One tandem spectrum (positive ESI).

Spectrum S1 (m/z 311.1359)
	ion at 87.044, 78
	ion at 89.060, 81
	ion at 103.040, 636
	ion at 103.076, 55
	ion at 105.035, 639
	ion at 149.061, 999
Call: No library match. Ranked ion formulas (unconfirmed): C12H23O9+ (score 0.54, explains 92%). If right, neutral C12H22O9, [M+H]+. Under C12H23O9+: main product ions: 149.061 C9H9O2+, 105.035 C7H5O+, 103.076 C5H11O2+, 103.040 C4H7O3+, 89.060 C4H9O2+, 87.044 C4H7O2+. Observed at 134 s.

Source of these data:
Source: Homo sapiens
MS platform: maXis
Preparation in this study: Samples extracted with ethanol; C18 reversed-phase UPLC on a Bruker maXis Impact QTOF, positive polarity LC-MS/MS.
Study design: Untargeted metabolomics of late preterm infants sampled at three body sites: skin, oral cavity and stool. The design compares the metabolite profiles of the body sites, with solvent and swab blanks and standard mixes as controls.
Method: C18 RP-UPLC maXis Impact positive mode
Clinical group: healthy late preterm infant
Material: feces
